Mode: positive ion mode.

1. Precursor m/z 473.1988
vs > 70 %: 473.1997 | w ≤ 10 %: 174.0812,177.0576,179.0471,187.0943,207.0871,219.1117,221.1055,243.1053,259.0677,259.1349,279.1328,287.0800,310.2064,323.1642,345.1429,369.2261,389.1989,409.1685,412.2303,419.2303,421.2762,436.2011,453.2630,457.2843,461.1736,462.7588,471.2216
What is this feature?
The ion is C20H34NaO11+. Another ion of the same compound would help confirm this. Eluted at 3.5 min.

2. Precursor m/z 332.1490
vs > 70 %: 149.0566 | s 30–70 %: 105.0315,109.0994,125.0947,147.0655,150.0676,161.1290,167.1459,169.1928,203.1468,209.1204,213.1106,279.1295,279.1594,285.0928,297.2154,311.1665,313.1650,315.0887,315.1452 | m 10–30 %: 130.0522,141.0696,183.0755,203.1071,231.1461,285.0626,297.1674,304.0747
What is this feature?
Ion formula probably C18H22NO5+. A better scan would help confirm this. Much of the strong signal is not assigned to this ion. Eluted at 3.6 min.

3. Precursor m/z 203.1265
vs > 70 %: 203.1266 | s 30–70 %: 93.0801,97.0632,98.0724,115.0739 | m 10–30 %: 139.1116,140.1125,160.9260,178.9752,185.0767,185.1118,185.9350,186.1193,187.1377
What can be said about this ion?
The ion is C10H19O4+. A better scan would help confirm this. Much of the strong signal is not assigned to this ion. Eluted at 3.6 min.

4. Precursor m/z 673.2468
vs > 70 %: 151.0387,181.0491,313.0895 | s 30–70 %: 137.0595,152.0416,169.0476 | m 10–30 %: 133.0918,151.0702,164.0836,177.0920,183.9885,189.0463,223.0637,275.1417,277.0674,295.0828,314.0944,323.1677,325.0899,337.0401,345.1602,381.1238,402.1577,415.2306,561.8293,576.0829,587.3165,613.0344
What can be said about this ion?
Ion formula probably C32H42NaO14+. A better scan would help confirm this. Eluted at 3.6 min.
Peak assignments: m/z 381.1238 C11H25O14+ | m/z 323.1677 C14H27O8+ | m/z 295.0828 C14H15O7+ | m/z 277.0674 C12H14NaO6+ | m/z 181.0491 C9H9O4+ | m/z 177.0920 C11H13O2+ | m/z 169.0476 C6H10NaO4+ | m/z 151.0387 C8H7O3+ | m/z 137.0595 C8H9O2+

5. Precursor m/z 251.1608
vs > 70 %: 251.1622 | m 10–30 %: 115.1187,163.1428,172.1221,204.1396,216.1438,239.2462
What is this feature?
Ion formula probably C10H23N2O5+. Another ion of the same compound would help confirm this. Eluted at 3.5 min.

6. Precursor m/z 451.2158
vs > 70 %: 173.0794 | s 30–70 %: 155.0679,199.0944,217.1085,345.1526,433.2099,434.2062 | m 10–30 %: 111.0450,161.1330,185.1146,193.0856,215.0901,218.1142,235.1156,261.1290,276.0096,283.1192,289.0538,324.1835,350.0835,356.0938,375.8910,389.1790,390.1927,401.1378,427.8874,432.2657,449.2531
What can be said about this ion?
Ion C20H35O11+, likely [M+H]+ of C20H34O11; structure open. Likely class: Carboxylic acids and derivatives. A better scan would help confirm this. Eluted at 3.5 min.
Possible structures for C20H34O11 [M+H]+ (probability): 6% O=C(O)CCCCC(=O)OCCOCCOC(=O)CCCCC(=O)OCCOCCO (in silico) | 5% O=C(CCCCC(=O)OCCOCCOC(=O)CCCCC(=O)OCCO)OCCO (in silico) | 89% not listed
Peak assignments: m/z 433.2099 C20H33O10+ loss of H2O | m/z 389.1790 C18H29O9+ loss of C2H6O2 | m/z 345.1526 C16H25O8+ | m/z 235.1156 C10H19O6+ | m/z 217.1085 C10H17O5+ | m/z 215.0901 C10H15O5+ | m/z 193.0856 C11H13O3+ | m/z 173.0794 C8H13O4+ | m/z 161.1330 C12H17+ | m/z 111.0450 C6H7O2+

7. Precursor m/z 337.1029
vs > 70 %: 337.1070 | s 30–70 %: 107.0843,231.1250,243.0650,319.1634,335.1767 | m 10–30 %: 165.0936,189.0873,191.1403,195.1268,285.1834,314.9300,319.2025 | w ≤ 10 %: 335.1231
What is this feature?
Ion formula probably C18H18NaO5+. Another ion of the same compound would help confirm this. Eluted at 3.5 min.

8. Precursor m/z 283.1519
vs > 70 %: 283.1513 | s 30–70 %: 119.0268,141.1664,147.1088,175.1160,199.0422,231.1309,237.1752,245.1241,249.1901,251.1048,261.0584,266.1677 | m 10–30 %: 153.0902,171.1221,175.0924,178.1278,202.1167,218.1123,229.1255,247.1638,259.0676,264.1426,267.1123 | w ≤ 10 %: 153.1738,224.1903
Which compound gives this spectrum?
Ion formula probably C15H23O5+. A better scan would help confirm this. Much of the strong signal is not assigned to this ion. Eluted at 3.5 min.

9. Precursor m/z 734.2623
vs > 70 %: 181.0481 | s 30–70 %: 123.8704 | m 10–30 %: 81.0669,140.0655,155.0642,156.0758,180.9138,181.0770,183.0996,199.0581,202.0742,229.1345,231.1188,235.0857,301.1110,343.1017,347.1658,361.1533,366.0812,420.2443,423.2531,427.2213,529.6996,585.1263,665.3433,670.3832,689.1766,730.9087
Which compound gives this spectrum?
Ion formula probably C35H44NO16+. A better scan would help confirm this. Eluted at 3.6 min.

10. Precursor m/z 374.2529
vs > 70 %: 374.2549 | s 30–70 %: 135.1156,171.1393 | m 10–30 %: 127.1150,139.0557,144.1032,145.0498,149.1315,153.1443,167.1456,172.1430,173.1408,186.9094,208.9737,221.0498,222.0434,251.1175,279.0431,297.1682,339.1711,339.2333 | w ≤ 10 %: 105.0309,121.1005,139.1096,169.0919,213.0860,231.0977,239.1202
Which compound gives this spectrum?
Fragments with one fitting formula: 171.1393 C10H19O2+, 144.1032 C7H14NO2+. Candidate ion formulas, none certain: C19H36NO6+ (41% of fragment height). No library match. Eluted at 3.4 min.

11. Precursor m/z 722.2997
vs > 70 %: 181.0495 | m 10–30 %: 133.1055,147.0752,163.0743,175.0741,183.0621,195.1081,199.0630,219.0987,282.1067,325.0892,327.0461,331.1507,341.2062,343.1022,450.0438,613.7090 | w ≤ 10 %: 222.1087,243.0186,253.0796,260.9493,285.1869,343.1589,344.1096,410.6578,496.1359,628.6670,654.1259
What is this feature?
Ion formula probably C35H48NO15+. Another ion of the same compound would help confirm this. Eluted at 3.6 min.
Peak assignments: m/z 343.1589 C13H27O10+ | m/z 343.1022 C15H19O9+ | m/z 325.0892 C15H17O8+ | m/z 285.1869 C19H25O2+ | m/z 181.0495 C9H9O4+ | m/z 175.0741 C11H11O2+ | m/z 163.0743 C10H11O2+

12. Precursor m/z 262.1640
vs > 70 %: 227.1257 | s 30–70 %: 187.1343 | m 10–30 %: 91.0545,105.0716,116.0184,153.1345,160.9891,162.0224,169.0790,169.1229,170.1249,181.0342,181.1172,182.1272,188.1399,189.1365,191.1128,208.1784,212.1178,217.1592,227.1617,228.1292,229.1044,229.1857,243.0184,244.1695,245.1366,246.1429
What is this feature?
Ion formula probably C12H24NO5+. A better scan would help confirm this. Much of the strong signal is not assigned to this ion. Eluted at 3.5 min.

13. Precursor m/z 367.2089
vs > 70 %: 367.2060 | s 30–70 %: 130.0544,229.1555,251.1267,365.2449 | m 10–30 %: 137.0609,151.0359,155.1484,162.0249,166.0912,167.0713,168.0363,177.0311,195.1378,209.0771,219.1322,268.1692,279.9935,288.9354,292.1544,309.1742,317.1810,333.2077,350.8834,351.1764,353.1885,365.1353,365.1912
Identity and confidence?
Ion formula probably C16H27N6O4+. A better scan would help confirm this. Eluted at 3.5 min.

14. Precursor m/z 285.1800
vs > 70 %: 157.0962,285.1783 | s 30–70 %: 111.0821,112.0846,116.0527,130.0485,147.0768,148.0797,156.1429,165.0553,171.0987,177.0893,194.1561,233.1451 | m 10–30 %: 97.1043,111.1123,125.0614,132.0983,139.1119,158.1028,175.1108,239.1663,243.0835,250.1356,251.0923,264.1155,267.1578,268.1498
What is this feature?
The ion is C14H25N2O4+. A better scan would help confirm this. Much of the strong signal is not assigned to this ion. Eluted at 3.7 min.

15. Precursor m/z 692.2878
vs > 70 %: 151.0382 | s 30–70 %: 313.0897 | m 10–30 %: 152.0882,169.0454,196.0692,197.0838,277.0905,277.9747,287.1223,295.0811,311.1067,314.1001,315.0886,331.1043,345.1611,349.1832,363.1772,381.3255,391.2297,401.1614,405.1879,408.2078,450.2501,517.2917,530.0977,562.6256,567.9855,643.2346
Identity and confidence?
Ion formula probably C34H46NO14+. A better scan would help confirm this. Eluted at 3.6 min.
Peak assignments: m/z 643.2346 C33H39O13+ loss of CH7NO | m/z 517.2917 C33H41O5+ | m/z 450.2501 C24H36NO7+ | m/z 405.1879 C22H29O7+ | m/z 349.1832 C16H29O8+ | m/z 345.1611 C27H21+ | m/z 314.1001 C17H16NO5+ | m/z 313.0897 C14H17O8+ | m/z 311.1067 C22H15O2+ | m/z 295.0811 C14H15O7+ | m/z 277.0905 C11H17O8+ | m/z 151.0382 C8H7O3+

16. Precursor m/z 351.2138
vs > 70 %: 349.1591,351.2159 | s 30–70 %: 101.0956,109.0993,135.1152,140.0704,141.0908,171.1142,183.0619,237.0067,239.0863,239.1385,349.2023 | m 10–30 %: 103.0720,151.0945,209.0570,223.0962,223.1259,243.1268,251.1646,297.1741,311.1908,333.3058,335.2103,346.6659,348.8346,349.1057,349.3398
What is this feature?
Ion formula probably C20H31O5+. A better scan would help confirm this. Much of the strong signal is not assigned to this ion. Eluted at 3.5 min.

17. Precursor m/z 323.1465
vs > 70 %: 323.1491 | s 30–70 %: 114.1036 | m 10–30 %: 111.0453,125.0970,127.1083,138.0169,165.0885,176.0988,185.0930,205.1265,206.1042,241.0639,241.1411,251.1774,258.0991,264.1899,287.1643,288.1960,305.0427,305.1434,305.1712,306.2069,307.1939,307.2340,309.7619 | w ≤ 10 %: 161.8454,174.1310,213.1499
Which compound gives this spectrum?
Ion formula probably C15H24NaO6+. The call may need more than this one scan. Much of the strong signal is not assigned to this ion. Eluted at 3.6 min.

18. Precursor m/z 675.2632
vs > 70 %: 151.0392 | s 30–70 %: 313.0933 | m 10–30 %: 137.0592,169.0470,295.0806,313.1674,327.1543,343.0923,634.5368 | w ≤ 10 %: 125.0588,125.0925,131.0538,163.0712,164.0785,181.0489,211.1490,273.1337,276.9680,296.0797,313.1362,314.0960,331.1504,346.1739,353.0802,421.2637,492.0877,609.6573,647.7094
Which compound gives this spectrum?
Ion formula probably C34H43O14+. Eluted at 3.6 min.
Possible structures for C34H42O14 [M+H]+ (probability): 15% COc1cc(CC(CO)C(CO)Cc2ccc(OC3OC(COC(=O)c4ccc(O)c(OC)c4)C(O)C(O)C3O)c(OC)c2)ccc1O | 85% not listed
Peak assignments: m/z 353.0802 C23H13O4+ | m/z 331.1504 C26H19+ | m/z 313.0933 C14H17O8+ | m/z 295.0806 C14H15O7+ | m/z 276.9680 C4H5O14+ | m/z 273.1337 C13H21O6+ | m/z 211.1490 C16H19+ | m/z 181.0489 C9H9O4+ | m/z 151.0392 C8H7O3+ | m/z 137.0592 C8H9O2+ | m/z 125.0588 C7H9O2+

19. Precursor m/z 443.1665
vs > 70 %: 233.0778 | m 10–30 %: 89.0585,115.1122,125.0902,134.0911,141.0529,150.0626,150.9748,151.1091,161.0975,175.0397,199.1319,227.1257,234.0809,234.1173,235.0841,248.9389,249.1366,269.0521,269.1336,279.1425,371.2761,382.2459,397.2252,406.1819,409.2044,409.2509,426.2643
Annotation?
Ion formula probably C22H28NaO8+. Another ion of the same compound would help confirm this. Much of the strong signal is not assigned to this ion. Eluted at 3.4 min.

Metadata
Source: Homo sapiens
Mass spectrometer: maXis
Method: C18 positive ESI, maXis Q-TOF
Clinical group: healthy
Treatment: common beauty products applied
Time: week 6.5
Material: skin swab, Face
Study: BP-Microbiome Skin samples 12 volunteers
